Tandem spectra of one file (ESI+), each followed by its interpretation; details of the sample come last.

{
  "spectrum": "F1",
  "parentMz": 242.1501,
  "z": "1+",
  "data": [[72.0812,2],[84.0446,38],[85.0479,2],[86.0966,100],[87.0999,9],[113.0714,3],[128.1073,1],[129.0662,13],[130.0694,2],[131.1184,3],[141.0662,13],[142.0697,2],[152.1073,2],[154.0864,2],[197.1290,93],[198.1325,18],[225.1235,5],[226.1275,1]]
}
Tentatively CC(C)CC1NC(=O)C(CCC(N)=O)NC1=O or a related isomer (C11H19N3O3, [M+H]+). Class: Carboxylic acids and derivatives. Observed at 1.5 min.
Possible structures for C11H19N3O3 [M+H]+ (probability): CC(C)CC1NC(=O)C(CCC(N)=O)NC1=O, p=51% | CC(C)CC(NC(=O)C1CCC(=O)N1)C(N)=O, p=14% | other, p=35%
Assigned peaks: 225.1235 C11H17N2O3+ loss of NH3 | 197.1290 C10H17N2O2+ loss of CH3NO | 141.0662 C6H9N2O2+ | 129.0662 C5H9N2O2+ | 86.0966 C5H12N+ | 84.0446 C4H6NO+

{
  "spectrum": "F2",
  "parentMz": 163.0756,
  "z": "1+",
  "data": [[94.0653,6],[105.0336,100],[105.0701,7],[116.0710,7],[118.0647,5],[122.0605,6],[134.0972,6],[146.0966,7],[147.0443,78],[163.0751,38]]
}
C10H11O2+; most likely C10H10O2 as [M+H]+. No structure assigned. Observed at 1.5 min.
Possible structures for C10H10O2 [M+H]+ (probability): Benzoylacetone, CC(=O)CC(=O)c1ccccc1, p=20% | Allyl benzoate, C=CCOC(=O)c1ccccc1, p=4% | other, p=76%
Assigned peaks: 163.0751 C10H11O2+ precursor | 147.0443 C9H7O2+ loss of CH4 | 105.0701 C8H9+ loss of C2H2O2 | 105.0336 C7H5O+ loss of C3H6O

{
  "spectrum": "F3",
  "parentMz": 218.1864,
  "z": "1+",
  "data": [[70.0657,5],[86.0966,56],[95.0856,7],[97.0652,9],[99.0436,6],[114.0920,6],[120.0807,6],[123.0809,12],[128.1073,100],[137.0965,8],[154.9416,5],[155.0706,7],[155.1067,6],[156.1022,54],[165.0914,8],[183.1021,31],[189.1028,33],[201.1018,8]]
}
Best ion formula, uncertain: C10H24N3O2+. Observed at 1.5 min.
Assigned peaks: 128.1073 C7H14NO+ loss of C3H10N2O | 114.0920 C6H12NO+ | 99.0436 C5H7O2+ | 97.0652 C6H9O+ | 95.0856 C7H11+ | 86.0966 C5H12N+ | 70.0657 C4H8N+

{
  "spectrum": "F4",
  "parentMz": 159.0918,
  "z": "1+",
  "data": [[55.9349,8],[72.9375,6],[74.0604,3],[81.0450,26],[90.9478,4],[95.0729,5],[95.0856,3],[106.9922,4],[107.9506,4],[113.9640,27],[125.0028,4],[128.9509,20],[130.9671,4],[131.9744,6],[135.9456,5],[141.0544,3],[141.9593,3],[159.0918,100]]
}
C10H11N2+; most likely C10H10N2 as [M+H]+. No structure assigned. Observed at 1.6 min.

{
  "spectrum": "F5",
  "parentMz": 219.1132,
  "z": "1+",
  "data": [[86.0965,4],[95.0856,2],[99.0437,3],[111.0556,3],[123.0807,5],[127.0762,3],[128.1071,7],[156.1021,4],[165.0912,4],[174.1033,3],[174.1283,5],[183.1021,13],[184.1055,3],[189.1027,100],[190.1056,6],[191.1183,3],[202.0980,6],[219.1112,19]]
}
C12H15N2O2+; most likely C12H14N2O2 as [M+H]+. No structure assigned. Observed at 1.6 min.
Assigned peaks: 219.1112 C12H15N2O2+ precursor | 189.1027 C11H13N2O+ loss of CH2O | 165.0912 C10H13O2+ loss of C2H2N2

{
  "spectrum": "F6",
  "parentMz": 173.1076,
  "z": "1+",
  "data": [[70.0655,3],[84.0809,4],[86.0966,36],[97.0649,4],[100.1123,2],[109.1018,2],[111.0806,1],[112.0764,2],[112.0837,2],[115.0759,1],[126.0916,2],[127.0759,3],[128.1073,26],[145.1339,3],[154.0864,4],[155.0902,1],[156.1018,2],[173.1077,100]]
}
Best ion formula, uncertain: C11H13N2+. Observed at 1.6 min.

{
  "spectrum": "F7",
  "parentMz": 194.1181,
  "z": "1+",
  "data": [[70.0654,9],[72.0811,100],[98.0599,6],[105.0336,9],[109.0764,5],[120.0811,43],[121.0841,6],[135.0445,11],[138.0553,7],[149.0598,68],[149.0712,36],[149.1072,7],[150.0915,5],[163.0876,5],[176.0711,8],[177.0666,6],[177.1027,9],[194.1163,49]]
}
C11H16NO2+; most likely C11H15NO2 as [M+H]+. No structure assigned. Observed at 1.6 min.
Assigned peaks: 194.1163 C11H16NO2+ precursor | 150.0915 C9H12NO+ loss of C2H4O | 149.0598 C9H9O2+ loss of C2H7N | 138.0553 C7H8NO2+ loss of C4H8 | 135.0445 C8H7O2+ loss of C3H9N | 120.0811 C8H10N+ loss of C3H6O2 | 105.0336 C7H5O+ loss of C4H11NO | 98.0599 C5H8NO+ loss of C6H8O | 72.0811 C4H10N+ | 70.0654 C4H8N+

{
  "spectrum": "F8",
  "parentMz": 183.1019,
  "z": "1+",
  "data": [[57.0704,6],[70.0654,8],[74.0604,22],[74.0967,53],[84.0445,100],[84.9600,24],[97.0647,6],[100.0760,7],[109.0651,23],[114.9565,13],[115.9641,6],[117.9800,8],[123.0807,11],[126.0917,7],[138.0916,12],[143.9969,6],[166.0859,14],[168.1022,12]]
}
Best ion formula, uncertain: C10H15O3+. A better scan would help confirm this. Much of the strong signal is not assigned to this ion. Observed at 1.6 min.

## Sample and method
Organism: Homo sapiens
Mass spectrometer: Q Exactive
Material: tooth crown (enamel and dentin)
Treatment: peroxymonosulfate bleaching
Method: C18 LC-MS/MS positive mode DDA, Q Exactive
Title: phase 3 300 human teeth samples
